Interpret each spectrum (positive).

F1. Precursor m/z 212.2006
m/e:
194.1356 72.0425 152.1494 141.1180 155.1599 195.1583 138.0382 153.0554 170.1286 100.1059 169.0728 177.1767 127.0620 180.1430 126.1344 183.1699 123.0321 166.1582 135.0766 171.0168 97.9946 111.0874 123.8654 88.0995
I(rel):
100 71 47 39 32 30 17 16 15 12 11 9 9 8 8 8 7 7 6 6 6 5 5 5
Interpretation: Tentative composition C13H26NO+. Much of the strong signal is not assigned to this ion. Observed at 67.5 min.

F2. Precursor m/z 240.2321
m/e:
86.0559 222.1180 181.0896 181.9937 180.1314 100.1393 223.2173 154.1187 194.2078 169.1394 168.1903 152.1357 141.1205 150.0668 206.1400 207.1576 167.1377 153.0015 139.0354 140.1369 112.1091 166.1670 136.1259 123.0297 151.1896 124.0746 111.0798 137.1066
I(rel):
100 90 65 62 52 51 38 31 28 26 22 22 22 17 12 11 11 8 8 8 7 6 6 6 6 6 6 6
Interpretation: Tentative composition C15H30NO+. Much of the strong signal is not assigned to this ion. Observed at 67.5 min.

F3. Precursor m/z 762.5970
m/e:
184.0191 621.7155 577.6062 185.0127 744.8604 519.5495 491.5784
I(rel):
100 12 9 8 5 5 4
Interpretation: Tentative composition C42H85NO8P+. A better scan would help confirm this. Much of the strong signal is not assigned to this ion. Observed at 67.2 min.

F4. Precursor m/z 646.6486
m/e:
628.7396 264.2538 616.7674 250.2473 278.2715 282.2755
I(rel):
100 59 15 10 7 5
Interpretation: Tentative composition C43H84NO2+. Much of the strong signal is not assigned to this ion. Observed at 66.8 min.

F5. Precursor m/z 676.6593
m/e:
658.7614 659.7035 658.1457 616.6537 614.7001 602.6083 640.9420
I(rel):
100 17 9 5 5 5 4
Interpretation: Tentative composition C44H86NO3+. This ion alone may not settle the call. Observed at 66.1 min.

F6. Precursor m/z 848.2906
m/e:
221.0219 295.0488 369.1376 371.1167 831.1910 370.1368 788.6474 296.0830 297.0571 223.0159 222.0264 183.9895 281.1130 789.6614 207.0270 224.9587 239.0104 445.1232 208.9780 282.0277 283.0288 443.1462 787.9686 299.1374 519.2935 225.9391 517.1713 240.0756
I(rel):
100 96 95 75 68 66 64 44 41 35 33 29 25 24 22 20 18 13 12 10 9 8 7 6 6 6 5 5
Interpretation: Reads as siloxane background ion. A better scan would help confirm this. Observed at 66.8 min.

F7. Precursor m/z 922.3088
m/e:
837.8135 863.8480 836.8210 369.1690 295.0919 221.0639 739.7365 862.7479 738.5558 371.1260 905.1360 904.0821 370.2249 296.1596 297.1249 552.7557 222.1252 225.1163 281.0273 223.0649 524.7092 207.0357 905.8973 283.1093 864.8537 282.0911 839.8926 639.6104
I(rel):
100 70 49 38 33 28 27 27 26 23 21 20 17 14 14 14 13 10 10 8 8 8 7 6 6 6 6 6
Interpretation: Reads as siloxane background ion. A better scan would help confirm this. Observed at 67.8 min.

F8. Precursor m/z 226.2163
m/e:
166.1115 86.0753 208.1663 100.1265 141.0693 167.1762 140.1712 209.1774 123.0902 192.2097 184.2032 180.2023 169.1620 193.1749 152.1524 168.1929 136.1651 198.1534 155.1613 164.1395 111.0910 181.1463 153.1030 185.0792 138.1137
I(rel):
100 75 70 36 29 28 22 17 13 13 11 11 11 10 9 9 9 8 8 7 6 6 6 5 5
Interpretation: Not annotated. Observed at 67.9 min.

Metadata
Organism or sample type: Homo sapiens
Mass spectrometer: LTQ Orbitrap Velos
Study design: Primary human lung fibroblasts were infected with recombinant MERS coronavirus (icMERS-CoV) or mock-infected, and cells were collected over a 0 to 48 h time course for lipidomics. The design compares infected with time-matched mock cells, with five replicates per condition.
Sample metadata: method: lipidomics LC-MS/MS, positive mode, HSS T3, LTQ Orbitrap Velos; material: primary lung fibroblasts; time: 48 h; treatment: mock infection (no virus)
Data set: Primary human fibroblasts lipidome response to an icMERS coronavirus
